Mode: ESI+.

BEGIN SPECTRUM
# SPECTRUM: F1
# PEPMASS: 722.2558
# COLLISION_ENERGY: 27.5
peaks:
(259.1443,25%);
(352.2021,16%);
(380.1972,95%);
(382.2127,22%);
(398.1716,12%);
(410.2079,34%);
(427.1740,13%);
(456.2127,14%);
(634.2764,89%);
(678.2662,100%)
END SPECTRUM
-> Formula candidates: C36H40N3O13+ 0.18.

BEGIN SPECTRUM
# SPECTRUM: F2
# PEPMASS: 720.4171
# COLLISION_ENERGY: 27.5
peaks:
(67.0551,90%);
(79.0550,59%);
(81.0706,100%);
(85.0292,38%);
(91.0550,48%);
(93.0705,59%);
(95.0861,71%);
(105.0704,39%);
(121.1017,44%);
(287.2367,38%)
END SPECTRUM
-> Tentative composition C35H62NO14+.
Peaks:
  m/z 121.1017 C9H13+
  m/z 105.0704 C8H9+
  m/z 95.0861 C7H11+
  m/z 93.0705 C7H9+
  m/z 91.0550 C7H7+
  m/z 85.0292 C4H5O2+
  m/z 81.0706 C6H9+
  m/z 79.0550 C6H7+
  m/z 67.0551 C5H7+

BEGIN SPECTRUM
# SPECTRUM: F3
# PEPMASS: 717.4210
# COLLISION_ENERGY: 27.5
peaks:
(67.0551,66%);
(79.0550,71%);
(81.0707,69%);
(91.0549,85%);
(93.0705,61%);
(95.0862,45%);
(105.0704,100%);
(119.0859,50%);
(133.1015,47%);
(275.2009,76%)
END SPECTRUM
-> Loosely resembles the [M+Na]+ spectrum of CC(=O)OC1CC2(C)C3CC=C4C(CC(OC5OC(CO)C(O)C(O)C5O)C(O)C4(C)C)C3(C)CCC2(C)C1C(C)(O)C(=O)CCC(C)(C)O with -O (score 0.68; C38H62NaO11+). By mass alone: 133.1015 C10H13+, 119.0859 C9H11+, 105.0704 C8H9+, 95.0862 C7H11+, 93.0705 C7H9+, 91.0549 C7H7+.

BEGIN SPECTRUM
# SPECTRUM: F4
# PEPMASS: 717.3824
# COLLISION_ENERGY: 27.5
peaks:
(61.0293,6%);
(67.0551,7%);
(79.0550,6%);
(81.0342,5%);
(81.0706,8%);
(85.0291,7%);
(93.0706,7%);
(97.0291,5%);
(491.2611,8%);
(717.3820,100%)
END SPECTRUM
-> Tentative composition C37H58NaO12+.
Peaks:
  m/z 717.3820 C37H58NaO12+ (precursor)
  m/z 97.0291 C5H5O2+
  m/z 93.0706 C7H9+
  m/z 85.0291 C4H5O2+
  m/z 81.0706 C6H9+
  m/z 81.0342 C5H5O+
  m/z 79.0550 C6H7+
  m/z 67.0551 C5H7+
  m/z 61.0293 C2H5O2+

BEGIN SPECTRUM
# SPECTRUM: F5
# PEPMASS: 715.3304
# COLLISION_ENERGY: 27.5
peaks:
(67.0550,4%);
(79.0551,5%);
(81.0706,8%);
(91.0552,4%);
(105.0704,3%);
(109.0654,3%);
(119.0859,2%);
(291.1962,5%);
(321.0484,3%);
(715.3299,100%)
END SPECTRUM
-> [M+Na]+ of C36H52O13; probably CC1OC(OC2C(CO)OC(OC3C=C4CCC5C(CCC6(C)C(c7ccc(=O)oc7)CCC56O)C4(C)CC3)C(O)C2O)C(O)C(O)C1O or a near isomer.
Peaks:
  m/z 715.3299 C36H52NaO13+ (precursor)
  m/z 291.1962 C18H27O3+
  m/z 119.0859 C9H11+
  m/z 109.0654 C7H9O+
  m/z 105.0704 C8H9+
  m/z 91.0552 C7H7+
  m/z 81.0706 C6H9+
  m/z 79.0551 C6H7+
  m/z 67.0550 C5H7+
Candidates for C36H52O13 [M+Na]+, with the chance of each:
  CC1OC(OC2C(CO)OC(OC3C=C4CCC5C(CCC6(C)C(c7ccc(=O)oc7)CCC56O)C4(C)CC3)C(O)C2O)C(O)C(O)C1O (76%)
  not listed (24%)

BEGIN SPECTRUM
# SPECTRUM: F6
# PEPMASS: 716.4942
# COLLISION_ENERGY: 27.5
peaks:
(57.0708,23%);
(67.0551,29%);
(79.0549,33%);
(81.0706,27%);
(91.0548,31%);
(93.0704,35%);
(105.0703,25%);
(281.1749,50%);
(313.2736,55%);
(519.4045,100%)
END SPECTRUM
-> By mass alone: 105.0703 C8H9+, 93.0704 C7H9+, 91.0548 C7H7+, 81.0706 C6H9+, 79.0549 C6H7+.

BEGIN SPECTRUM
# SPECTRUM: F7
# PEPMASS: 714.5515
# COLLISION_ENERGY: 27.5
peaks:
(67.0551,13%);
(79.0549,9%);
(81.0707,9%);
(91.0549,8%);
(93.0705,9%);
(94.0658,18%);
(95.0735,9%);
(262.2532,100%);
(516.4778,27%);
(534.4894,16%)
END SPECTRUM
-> A weak lead: HexCer 34:2;O3, C40H75NO9, [M+H]+.
Peaks:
  m/z 534.4894 C34H64NO3+ loss of C6H12O6
  m/z 516.4778 C34H62NO2+ loss of C6H14O7
  m/z 262.2532 C18H32N+
  m/z 94.0658 C6H8N+
  m/z 93.0705 C7H9+
  m/z 91.0549 C7H7+
  m/z 81.0707 C6H9+
  m/z 79.0549 C6H7+
  m/z 67.0551 C5H7+

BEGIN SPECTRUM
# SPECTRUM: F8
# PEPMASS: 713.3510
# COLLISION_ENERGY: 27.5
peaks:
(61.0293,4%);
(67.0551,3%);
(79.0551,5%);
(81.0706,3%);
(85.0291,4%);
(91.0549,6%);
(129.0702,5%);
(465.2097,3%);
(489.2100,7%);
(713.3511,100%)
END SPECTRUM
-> By mass alone: 129.0702 C10H9+, 91.0549 C7H7+, 85.0291 C4H5O2+.

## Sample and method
Study organism: Nephrolepis auriculata
Acquired on: Q Exactive
Data set: Reference metabolome of Nephrolepis auriculata, several tissues, redundant spectra removed
